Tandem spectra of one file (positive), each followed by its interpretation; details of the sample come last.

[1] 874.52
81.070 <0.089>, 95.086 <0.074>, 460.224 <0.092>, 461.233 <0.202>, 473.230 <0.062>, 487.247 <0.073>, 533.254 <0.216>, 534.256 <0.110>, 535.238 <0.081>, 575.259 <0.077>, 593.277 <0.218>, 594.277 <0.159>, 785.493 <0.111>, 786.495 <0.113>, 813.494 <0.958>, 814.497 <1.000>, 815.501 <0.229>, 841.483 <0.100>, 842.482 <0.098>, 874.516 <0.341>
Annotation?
Small ions: 95.086 C7H11+, 81.070 C6H9+. RT 9.2 min.

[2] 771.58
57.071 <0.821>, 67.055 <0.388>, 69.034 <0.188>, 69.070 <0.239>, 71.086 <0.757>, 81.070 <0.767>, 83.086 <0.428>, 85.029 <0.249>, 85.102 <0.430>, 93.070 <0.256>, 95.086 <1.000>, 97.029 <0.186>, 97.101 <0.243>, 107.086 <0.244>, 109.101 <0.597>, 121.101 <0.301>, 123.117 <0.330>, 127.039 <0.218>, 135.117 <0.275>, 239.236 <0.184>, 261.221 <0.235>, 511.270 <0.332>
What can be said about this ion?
Small ions: 135.117 C10H15+, 127.039 C6H7O3+, 123.117 C9H15+, 121.101 C9H13+, 109.101 C8H13+, 107.086 C8H11+, 97.101 C7H13+, 97.029 C5H5O2+, 95.086 C7H11+, 93.070 C7H9+, 85.102 C6H13+, 85.029 C4H5O2+, 83.086 C6H11+, 81.070 C6H9+, 71.086 C5H11+, 69.070 C5H9+, 69.034 C4H5O+, 67.055 C5H7+, 57.071 C4H9+. RT 9.2 min.

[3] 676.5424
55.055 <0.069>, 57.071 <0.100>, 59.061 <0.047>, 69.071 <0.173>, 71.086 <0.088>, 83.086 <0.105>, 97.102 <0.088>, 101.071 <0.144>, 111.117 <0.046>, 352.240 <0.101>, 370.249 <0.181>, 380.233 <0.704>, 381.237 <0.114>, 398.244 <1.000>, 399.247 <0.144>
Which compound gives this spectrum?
Small ions: 101.071 C4H9N2O+, 97.102 C7H13+, 83.086 C6H11+, 71.086 C5H11+, 69.071 C5H9+. RT 9.4 min.

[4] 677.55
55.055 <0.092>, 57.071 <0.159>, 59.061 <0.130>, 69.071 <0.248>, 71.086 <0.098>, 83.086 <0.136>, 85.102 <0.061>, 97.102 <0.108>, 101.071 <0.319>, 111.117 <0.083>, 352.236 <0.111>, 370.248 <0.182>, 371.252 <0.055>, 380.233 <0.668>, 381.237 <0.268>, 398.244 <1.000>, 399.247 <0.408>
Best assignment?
Small ions: 111.117 C8H15+, 101.071 C4H9N2O+, 97.102 C7H13+, 85.102 C6H13+, 83.086 C6H11+, 71.086 C5H11+, 69.071 C5H9+, 59.061 C2H7N2+, 57.071 C4H9+. RT 9.5 min.

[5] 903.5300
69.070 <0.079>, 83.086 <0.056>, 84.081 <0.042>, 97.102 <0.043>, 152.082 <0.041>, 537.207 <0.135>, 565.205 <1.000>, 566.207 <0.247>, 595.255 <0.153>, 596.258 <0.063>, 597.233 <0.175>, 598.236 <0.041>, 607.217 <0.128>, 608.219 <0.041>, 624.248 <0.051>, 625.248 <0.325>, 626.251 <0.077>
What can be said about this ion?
Small ions: 83.086 C6H11+, 69.070 C5H9+. RT 9.5 min.

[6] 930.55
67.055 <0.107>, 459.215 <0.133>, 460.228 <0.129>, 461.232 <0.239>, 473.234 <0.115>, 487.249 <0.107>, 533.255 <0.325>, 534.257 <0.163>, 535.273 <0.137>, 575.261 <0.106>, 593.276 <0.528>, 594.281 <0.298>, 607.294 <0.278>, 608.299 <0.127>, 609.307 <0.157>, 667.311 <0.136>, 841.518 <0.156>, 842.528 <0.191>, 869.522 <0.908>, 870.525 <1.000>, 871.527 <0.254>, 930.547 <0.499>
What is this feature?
Small ions: 67.055 C5H7+. RT 9.6 min.

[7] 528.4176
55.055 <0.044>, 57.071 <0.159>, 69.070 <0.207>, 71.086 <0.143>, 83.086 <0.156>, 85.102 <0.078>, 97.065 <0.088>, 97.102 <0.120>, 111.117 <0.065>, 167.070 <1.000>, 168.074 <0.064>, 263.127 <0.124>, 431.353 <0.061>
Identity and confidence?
Small ions: 111.117 C8H15+, 97.102 C7H13+, 97.065 C6H9O+, 85.102 C6H13+, 83.086 C6H11+, 71.086 C5H11+, 69.070 C5H9+. RT 9.8 min.

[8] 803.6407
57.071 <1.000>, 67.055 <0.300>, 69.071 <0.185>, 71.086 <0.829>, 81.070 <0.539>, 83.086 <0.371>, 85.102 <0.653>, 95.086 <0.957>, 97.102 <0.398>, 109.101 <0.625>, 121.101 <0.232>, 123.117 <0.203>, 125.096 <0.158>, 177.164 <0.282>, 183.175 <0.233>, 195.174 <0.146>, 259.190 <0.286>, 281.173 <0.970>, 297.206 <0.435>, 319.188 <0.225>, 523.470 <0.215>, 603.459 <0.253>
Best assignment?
Small ions: 125.096 C8H13O+, 123.117 C9H15+, 121.101 C9H13+, 109.101 C8H13+, 97.102 C7H13+, 95.086 C7H11+, 85.102 C6H13+, 83.086 C6H11+, 81.070 C6H9+, 71.086 C5H11+, 69.071 C5H9+, 67.055 C5H7+. RT 10.3 min.

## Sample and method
Source: Euphorbiaceae
Instrument: Q-Exactive Plus
Preparation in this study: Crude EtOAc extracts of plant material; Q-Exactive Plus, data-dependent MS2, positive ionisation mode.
Extract: ethyl acetate
Material: plant crude extract
Method: Q-Exactive Plus, ddMS2, positive mode
Setting: New Caledonia
Study: New Caledonian Euphorbiaceae part1
